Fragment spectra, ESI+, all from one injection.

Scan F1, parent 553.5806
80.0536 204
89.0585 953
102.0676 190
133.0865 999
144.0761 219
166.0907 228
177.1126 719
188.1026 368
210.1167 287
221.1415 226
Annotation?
Small ions: 144.0761 C5H10N3O2+, 89.0585 C4H9O2+. Commonly read as 89.0585 (polyethylene glycol unit), though other structures fit. Eluted at 238 s.

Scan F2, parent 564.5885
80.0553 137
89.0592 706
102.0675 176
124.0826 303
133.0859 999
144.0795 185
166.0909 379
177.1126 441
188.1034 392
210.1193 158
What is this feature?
Small ions: 89.0592 C4H9O2+. Commonly read as 89.0592 (polyethylene glycol unit), though other structures fit. Eluted at 239 s.

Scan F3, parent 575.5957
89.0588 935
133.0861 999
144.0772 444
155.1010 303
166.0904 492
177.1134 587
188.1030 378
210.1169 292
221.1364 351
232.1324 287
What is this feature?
Small ions: 89.0588 C4H9O2+. Commonly read as 89.0588 (polyethylene glycol unit), though other structures fit. Eluted at 240 s.

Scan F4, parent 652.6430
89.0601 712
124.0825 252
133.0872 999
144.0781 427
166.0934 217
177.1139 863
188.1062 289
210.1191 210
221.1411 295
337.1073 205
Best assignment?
Small ions: 89.0601 C4H9O2+. Commonly read as 89.0601 (polyethylene glycol unit), though other structures fit. Eluted at 245 s.

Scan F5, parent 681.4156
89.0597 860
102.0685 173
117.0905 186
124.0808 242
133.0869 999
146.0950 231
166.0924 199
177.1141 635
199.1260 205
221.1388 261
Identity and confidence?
Small ions: 89.0597 C4H9O2+. Commonly read as 89.0597 (polyethylene glycol unit), though other structures fit. Eluted at 248 s.

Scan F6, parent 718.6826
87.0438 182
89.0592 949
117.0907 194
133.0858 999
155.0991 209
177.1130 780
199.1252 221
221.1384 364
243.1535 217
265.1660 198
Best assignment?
Small ions: 89.0592 C4H9O2+, 87.0438 C4H7O2+. Commonly read as 89.0592 (polyethylene glycol unit), though other structures fit. Eluted at 250 s.

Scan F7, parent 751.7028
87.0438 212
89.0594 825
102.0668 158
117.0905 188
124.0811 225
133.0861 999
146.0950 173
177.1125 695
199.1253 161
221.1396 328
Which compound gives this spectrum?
Small ions: 89.0594 C4H9O2+, 87.0438 C4H7O2+. Commonly read as 89.0594 (polyethylene glycol unit), though other structures fit. Eluted at 251 s.

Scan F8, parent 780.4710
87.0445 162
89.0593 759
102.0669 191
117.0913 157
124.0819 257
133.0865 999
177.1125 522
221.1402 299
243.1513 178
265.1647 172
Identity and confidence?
Small ions: 89.0593 C4H9O2+, 87.0445 C4H7O2+. Commonly read as 89.0593 (polyethylene glycol unit), though other structures fit. Eluted at 253 s.

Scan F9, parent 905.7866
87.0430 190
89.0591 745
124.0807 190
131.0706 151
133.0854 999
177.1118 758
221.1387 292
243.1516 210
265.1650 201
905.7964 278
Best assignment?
Small ions: 89.0591 C4H9O2+, 87.0430 C4H7O2+. Commonly read as 89.0591 (polyethylene glycol unit), though other structures fit. Eluted at 258 s.

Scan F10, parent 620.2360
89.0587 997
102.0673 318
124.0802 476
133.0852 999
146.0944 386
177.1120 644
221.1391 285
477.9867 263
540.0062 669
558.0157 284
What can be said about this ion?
Small ions: 89.0587 C4H9O2+. Commonly read as 89.0587 (polyethylene glycol unit), though other structures fit. Eluted at 265 s.

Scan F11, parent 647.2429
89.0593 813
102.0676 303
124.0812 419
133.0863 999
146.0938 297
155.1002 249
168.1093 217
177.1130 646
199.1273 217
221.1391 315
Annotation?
Small ions: 89.0593 C4H9O2+. Commonly read as 89.0593 (polyethylene glycol unit), though other structures fit. Eluted at 266 s.

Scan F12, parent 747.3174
126.0304 159 C4H4N3O2+
144.0761 172 C5H10N3O2+
177.1129 218
299.1390 736 C17H19N2O3+
300.1433 150
461.1950 999
462.1912 153 C27H28NO6+
585.2648 162
644.0021 202
675.0099 162
Best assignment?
Tentative composition C39H47N4O11+. This scan alone may not settle the call. Eluted at 285 s.
Possible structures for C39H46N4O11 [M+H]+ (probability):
- C=CC1=C(C)C(=Cc2[nH]c(Cc3[nH]c(C=C4NC(=O)C(C)=C4C=C)c(C)c3CCC(=O)OCC3OC(O)C(O)C(O)C3O)c(CCC(=O)O)c2C)NC1=O, p=0.21
- C=CC1=C(C)C(=Cc2[nH]c(Cc3[nH]c(C=C4NC(=O)C(C)=C4C=C)c(C)c3CCC(=O)O)c(CCC(=O)OC3OC(CO)C(O)C(O)C3O)c2C)NC1=O, p=0.11
- something else, p=0.68

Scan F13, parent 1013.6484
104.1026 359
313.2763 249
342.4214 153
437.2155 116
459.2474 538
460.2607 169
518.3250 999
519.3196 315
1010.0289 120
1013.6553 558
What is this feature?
Tentatively the lipid LPC 16:0 (C24H50NO7P, [2M+Na]+). Another ion of the same compound would help confirm this. Eluted at 371 s.

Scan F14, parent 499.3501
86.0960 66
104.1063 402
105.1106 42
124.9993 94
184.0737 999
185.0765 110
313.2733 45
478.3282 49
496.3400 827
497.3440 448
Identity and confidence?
Small ions: 104.1063 C5H14NO+, 86.0960 C5H12N+. Commonly read as 104.1063 (choline), though other structures fit. Eluted at 374 s.

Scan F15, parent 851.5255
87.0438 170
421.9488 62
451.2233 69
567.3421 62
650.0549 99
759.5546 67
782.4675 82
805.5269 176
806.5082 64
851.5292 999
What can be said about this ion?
Mass differences fit CH3NO to 806.5082. Small ions: 87.0438 C4H7O2+. Eluted at 404 s.

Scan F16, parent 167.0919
109.0736 49
124.0859 999 C6H10N3+ loss of HNCO
125.0903 151
126.0558 42
126.0881 42
151.0136 45
What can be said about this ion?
Tentative composition C7H11N4O+. This scan alone may not settle the call. Eluted at 548 s.
Possible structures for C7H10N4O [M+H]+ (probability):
- (2,6-dimethylpyrimidin-4-yl)urea, Cc1cc(NC(N)=O)nc(C)n1, p=0.16
- something else, p=0.84

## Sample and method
Organism: Homo sapiens
MS platform: impact
Method: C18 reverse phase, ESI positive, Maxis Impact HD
Time: day 2
Extract: ethanol-water (9:1)
Material: feces
Clinical group: healthy
Dataset: Malawi Legume Study
